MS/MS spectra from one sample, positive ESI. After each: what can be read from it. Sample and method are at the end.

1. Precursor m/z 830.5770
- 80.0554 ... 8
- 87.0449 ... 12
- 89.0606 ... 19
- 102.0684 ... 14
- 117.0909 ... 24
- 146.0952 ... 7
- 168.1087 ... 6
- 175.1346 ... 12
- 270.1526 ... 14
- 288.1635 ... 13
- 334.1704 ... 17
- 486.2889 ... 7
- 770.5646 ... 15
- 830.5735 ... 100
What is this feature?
Unknown. RT = 6.6 min

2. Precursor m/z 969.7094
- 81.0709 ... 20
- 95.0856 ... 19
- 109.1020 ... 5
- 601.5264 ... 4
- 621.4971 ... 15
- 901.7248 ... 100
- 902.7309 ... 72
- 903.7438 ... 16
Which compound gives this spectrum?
No confident match or formula. RT = 6.7 min

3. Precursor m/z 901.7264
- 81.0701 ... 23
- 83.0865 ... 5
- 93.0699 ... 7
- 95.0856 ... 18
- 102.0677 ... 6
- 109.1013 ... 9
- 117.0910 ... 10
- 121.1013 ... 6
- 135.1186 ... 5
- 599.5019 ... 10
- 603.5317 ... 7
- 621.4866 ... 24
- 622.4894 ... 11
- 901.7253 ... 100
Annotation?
Best ion formula, uncertain: C57H98NaO6+. RT = 7.0 min

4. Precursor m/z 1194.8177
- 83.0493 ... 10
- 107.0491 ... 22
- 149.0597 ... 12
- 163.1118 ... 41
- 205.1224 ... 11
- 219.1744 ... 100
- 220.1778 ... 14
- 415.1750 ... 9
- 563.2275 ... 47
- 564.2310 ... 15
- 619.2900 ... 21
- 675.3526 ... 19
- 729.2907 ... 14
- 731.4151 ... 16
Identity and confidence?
[M+NH4]+ of C73H108O12, probably Antioxidant 1010, CC(C)(C)c1cc(CCC(=O)OCC(COC(=O)CCc2cc(C(C)(C)C)c(O)c(C(C)(C)C)c2)(COC(=O)CCc2cc(C(C)(C)C)c(O)c(C(C)(C)C)c2)COC(=O)CCc2cc(C(C)(C)C)c(O)c(C(C)(C)C)c2)cc(C(C)(C)C)c1O. Confidence 0.84. RT = 6.8 min.
Candidates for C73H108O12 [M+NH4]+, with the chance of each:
Antioxidant 1010, CC(C)(C)c1cc(CCC(=O)OCC(COC(=O)CCc2cc(C(C)(C)C)c(O)c(C(C)(C)C)c2)(COC(=O)CCc2cc(C(C)(C)C)c(O)c(C(C)(C)C)c2)COC(=O)CCc2cc(C(C)(C)C)c(O)c(C(C)(C)C)c2)cc(C(C)(C)C)c1O (0.84)
not listed (0.16)

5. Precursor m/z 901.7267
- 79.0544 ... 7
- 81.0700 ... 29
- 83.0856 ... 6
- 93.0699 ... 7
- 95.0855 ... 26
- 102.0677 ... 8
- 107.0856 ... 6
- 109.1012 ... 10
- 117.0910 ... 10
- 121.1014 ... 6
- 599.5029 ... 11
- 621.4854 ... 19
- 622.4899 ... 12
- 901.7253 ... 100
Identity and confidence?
Best ion formula, uncertain: C57H98NaO6+. RT = 6.6 min

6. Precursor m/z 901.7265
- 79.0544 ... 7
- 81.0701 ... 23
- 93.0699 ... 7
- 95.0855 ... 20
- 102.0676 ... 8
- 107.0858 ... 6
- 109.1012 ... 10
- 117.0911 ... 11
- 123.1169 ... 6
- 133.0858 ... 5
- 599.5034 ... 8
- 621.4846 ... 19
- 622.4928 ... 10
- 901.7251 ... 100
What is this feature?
Best ion formula, uncertain: C57H98NaO6+. RT = 6.9 min

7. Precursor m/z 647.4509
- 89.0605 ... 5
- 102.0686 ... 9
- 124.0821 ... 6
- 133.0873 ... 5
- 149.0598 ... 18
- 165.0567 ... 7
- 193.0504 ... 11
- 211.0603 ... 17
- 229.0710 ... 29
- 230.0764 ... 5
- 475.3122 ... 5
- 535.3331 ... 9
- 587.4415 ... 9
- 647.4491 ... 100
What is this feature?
Best ion formula, uncertain: C36H64NaO8+. A better scan would help confirm this. Confidence 0.72. RT = 6.6 min

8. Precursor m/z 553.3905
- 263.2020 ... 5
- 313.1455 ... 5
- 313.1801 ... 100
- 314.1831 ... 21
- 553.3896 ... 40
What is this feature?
Fragment formulas: 313.1801 C15H30NaO3S+, 313.1455 C14H26NaO4S+. Ion C30H58NaO5S+, likely [M+Na]+ of C30H58O5S; structure open. Confidence 0.70. RT = 6.7 min.
Candidates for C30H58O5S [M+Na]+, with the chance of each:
Didodecyl 3,3'-sulphinylbispropionate, CCCCCCCCCCCCOC(=O)CC[S+]([O-])CCC(=O)OCCCCCCCCCCCC (0.37)
not listed (0.63)

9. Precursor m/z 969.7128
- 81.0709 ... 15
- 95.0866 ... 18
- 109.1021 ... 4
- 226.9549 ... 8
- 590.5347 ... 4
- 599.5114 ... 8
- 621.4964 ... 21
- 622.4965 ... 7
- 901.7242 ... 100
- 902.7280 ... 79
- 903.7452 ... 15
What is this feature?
Best ion formula, uncertain: C60H98NaO8+. This ion alone may not settle the call. Confidence 0.69. RT = 7.0 min

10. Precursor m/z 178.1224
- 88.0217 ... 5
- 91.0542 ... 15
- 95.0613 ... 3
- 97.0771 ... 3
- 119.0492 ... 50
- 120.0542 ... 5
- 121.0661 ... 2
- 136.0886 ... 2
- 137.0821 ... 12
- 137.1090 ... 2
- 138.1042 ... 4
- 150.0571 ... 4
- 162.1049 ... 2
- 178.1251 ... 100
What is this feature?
Mass differences fit C3H9N to 119.0492. Ranked ion formulas (unconfirmed): C11H16NO+, score 0.54. The first would be C11H15NO as [M+H]+. RT = 6.5 min

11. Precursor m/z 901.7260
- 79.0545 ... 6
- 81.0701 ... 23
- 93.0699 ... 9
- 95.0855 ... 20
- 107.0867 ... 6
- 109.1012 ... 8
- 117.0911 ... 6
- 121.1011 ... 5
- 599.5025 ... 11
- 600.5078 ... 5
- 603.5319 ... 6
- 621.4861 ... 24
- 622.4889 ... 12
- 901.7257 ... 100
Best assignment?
Best ion formula, uncertain: C57H98NaO6+. RT = 6.7 min

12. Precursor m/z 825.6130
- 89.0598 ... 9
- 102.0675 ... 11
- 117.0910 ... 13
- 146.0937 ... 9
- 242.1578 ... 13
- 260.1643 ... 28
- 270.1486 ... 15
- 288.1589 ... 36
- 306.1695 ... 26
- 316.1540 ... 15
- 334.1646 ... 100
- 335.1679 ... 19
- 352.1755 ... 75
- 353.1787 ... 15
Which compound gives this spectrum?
Not annotated. RT = 6.5 min

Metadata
Organism: Zea mays with Bacillus subtilis
Mass spectrometer: Q-Exactive
Study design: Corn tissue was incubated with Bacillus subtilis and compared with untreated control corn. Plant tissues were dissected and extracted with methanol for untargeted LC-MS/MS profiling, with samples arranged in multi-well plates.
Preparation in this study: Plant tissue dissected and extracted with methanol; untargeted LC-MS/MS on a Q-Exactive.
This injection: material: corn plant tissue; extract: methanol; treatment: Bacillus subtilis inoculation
Dataset: Corn-Bacillus Interaction V
